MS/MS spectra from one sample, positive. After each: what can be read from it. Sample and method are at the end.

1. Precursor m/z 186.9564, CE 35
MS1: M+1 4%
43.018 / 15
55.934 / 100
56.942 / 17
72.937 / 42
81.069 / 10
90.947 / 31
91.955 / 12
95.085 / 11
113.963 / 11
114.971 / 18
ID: Likely inorganic or metal-containing ion. Confidence 0.80. Elutes at 6.7 min.

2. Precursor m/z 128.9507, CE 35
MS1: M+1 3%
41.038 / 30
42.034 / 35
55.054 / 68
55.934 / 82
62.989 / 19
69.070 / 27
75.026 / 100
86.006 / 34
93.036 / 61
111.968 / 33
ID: No confident formula. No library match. Elutes at 6.7 min.

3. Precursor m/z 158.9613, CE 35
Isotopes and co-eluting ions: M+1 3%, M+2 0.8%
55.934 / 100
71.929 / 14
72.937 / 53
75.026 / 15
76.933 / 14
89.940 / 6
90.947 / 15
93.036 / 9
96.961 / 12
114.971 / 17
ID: Likely inorganic or metal-containing ion. Confidence 0.80. Elutes at 6.7 min.

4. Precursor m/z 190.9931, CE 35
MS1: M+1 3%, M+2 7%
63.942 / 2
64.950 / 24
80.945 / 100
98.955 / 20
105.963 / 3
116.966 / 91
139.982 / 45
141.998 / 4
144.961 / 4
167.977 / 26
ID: Likely inorganic or metal-containing ion. Confidence 0.80. Elutes at 6.8 min.

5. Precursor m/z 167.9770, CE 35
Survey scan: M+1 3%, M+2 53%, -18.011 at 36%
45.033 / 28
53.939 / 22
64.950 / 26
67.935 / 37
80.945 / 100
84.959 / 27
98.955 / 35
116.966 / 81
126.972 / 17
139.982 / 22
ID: Likely inorganic or metal-containing ion. Confidence 0.80. Elutes at 6.7 min.

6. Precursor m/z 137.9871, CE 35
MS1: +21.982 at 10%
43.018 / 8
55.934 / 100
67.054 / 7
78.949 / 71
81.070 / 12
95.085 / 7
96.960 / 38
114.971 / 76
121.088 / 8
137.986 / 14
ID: By mass alone: 43.018 C2H3O+. No confident formula. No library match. Elutes at 6.8 min.

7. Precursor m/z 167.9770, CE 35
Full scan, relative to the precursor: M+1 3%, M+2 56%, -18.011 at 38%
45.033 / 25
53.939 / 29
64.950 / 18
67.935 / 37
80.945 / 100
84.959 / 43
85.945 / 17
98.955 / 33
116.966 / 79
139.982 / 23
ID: Likely inorganic or metal-containing ion. Confidence 0.80. Elutes at 6.8 min.

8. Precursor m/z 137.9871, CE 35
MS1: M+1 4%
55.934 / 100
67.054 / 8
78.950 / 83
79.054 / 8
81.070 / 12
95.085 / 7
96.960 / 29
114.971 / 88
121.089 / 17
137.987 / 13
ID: No confident formula. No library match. Elutes at 6.7 min.

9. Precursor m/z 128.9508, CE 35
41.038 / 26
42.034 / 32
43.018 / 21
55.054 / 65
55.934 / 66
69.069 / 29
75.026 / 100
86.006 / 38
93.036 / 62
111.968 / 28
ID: Best ion formula, uncertain: C2H3Cl2O2+. The call may need more than this one scan. Some main peaks are unassigned, so the spectrum may be mixed. Elutes at 6.8 min.

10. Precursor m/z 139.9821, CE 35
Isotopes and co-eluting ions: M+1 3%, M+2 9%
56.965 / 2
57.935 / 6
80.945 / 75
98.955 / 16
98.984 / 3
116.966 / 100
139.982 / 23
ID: Likely inorganic or metal-containing ion. Confidence 0.80. Elutes at 6.7 min.

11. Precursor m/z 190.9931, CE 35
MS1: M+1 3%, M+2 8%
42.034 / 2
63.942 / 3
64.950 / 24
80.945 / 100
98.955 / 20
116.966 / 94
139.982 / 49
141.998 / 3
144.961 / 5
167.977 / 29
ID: Likely inorganic or metal-containing ion. Confidence 0.80. Elutes at 6.7 min.

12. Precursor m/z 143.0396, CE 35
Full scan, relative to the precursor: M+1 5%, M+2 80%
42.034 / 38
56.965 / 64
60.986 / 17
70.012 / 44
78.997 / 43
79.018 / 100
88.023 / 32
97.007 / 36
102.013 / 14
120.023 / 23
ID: By mass alone: 42.034 C2H4N+. No confident formula. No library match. Elutes at 6.8 min.

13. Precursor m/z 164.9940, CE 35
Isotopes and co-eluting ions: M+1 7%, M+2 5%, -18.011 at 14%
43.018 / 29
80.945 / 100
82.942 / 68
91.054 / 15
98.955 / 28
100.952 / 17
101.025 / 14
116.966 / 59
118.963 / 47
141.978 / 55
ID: Likely inorganic or metal-containing ion. Confidence 0.80. Elutes at 6.7 min.

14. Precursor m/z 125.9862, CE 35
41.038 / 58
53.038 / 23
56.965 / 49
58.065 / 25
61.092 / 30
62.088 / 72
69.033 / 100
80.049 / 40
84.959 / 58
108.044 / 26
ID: No confident formula. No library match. The spectrum may be mixed. Elutes at 6.8 min.

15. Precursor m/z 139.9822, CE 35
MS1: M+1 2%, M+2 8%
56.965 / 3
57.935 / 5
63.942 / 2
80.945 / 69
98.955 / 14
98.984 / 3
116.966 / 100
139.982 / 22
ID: Likely inorganic or metal-containing ion. Confidence 0.80. Elutes at 6.7 min.

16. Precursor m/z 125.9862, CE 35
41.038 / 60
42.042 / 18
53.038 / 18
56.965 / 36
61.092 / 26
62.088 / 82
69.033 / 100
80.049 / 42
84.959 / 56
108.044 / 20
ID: No confident formula. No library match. The spectrum may be mixed. Elutes at 6.7 min.

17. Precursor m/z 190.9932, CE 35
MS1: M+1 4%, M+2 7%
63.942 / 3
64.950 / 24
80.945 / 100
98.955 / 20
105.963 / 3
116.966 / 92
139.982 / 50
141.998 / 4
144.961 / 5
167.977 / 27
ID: Likely inorganic or metal-containing ion. Confidence 0.80. Elutes at 6.7 min.

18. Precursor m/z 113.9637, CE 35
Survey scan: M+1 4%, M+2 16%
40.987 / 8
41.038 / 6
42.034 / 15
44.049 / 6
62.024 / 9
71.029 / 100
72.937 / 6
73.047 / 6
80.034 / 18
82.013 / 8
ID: No confident formula. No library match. Elutes at 6.8 min.

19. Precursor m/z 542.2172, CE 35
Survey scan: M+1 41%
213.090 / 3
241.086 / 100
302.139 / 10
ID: Best ion formula, uncertain: C32H32NO7+. Confidence 0.50. Elutes at 6.8 min.
Peaks:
  241.086 = C15H13O3+
  302.139 = C17H20NO4+

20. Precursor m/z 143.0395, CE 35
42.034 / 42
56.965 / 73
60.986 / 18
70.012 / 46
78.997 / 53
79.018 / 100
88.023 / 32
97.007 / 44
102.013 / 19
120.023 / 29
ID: By mass alone: 42.034 C2H4N+. No confident formula. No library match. Elutes at 6.7 min.

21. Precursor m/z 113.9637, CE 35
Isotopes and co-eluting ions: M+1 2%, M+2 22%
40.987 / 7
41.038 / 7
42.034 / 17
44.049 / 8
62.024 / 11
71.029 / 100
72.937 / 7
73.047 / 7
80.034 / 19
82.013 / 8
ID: No confident formula. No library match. Elutes at 6.7 min.

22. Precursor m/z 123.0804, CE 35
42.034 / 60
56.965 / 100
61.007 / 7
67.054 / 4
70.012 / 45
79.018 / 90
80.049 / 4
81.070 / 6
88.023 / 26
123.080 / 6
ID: Likely formula C8H10O ([M+H]+, ion C8H11O+). Some main peaks are unassigned, so the spectrum may be mixed. The spectrum may be mixed. Elutes at 6.7 min.

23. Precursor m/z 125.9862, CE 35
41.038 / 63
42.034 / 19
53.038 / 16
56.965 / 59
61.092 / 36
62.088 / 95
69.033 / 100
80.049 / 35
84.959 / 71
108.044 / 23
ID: No confident formula. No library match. Elutes at 6.7 min.

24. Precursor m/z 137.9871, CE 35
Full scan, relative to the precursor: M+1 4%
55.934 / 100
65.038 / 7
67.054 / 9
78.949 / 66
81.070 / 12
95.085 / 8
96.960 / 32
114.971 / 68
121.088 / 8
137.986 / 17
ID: No confident formula. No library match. Elutes at 6.7 min.

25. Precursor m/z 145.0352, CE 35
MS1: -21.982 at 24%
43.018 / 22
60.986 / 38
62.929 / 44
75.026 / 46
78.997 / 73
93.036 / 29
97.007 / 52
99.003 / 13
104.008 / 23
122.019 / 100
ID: By mass alone: 43.018 C2H3O+. No confident formula. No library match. Elutes at 6.7 min.

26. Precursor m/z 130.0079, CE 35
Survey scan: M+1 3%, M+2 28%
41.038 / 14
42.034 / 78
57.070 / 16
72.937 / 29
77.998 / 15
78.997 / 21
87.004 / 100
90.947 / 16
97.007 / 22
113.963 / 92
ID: By mass alone: 42.034 C2H4N+. No confident formula. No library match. Elutes at 6.7 min.

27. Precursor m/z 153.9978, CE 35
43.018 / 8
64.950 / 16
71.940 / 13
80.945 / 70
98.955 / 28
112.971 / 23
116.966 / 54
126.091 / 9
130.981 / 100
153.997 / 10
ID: Likely inorganic or metal-containing ion. Confidence 0.80. Elutes at 6.7 min.

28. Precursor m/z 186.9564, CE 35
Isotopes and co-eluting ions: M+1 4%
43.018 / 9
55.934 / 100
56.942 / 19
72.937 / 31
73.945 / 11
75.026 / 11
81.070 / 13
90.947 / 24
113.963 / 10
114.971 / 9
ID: Likely inorganic or metal-containing ion. Confidence 0.80. Elutes at 6.8 min.

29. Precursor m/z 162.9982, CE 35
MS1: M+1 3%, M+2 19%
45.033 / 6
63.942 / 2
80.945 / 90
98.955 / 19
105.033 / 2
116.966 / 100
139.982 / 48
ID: Likely inorganic or metal-containing ion. Confidence 0.80. Elutes at 6.7 min.

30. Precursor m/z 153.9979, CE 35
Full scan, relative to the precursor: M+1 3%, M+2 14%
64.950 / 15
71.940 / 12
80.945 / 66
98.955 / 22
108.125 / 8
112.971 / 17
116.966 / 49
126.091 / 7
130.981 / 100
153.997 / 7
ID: Likely inorganic or metal-containing ion. Confidence 0.80. Elutes at 6.8 min.

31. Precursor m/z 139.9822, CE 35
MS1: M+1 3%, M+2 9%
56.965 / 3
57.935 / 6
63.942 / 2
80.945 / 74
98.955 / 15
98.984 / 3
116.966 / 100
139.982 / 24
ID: Likely inorganic or metal-containing ion. Confidence 0.80. Elutes at 6.8 min.

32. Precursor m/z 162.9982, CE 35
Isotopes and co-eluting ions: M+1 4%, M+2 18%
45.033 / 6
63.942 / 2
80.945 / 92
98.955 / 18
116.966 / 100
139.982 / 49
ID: Likely inorganic or metal-containing ion. Confidence 0.80. Elutes at 6.8 min.

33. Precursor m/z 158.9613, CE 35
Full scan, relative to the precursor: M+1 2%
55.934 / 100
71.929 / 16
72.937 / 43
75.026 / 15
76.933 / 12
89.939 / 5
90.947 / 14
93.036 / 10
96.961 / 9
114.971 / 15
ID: Likely inorganic or metal-containing ion. Confidence 0.80. Elutes at 6.8 min.

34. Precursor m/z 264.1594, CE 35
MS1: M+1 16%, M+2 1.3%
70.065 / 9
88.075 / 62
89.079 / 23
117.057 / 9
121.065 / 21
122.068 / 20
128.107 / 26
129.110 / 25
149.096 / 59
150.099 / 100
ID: Likely formula C15H21NO3 ([M+H]+, ion C15H22NO3+). Confidence 0.96. Elutes at 6.7 min.
Candidates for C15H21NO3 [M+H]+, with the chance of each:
  1-(4-methoxyphenyl)-2-methyl-2-morpholin-4-ylpropan-1-one, COc1ccc(C(=O)C(C)(C)N2CCOCC2)cc1: 27%
  1-(3-methoxyphenyl)-2-methyl-2-morpholin-4-ylpropan-1-one, COc1cccc(C(=O)C(C)(C)N2CCOCC2)c1: 5%
  2-(4-methoxyphenyl)-2-methyl-1-morpholin-4-ylpropan-1-one, COc1ccc(C(C)(C)C(=O)N2CCOCC2)cc1: 4%
  other: 64%
Peaks:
  70.065 = C4H8N+
  88.075 = C4H10NO+
  121.065 = C8H9O+
  128.107 = C7H14NO+
  149.096 = C10H13O+

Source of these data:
Species: Homo sapiens
Acquired on: Thermo Orbitrap Fusion Lumos Tribrid
Method: reversed-phase positive
Time: day 28 after CAR T infusion
Material: bone marrow serum
Treatment: CD19 CAR T cell therapy
Clinical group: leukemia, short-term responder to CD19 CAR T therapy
This injection: outcome: Short term responders
Study: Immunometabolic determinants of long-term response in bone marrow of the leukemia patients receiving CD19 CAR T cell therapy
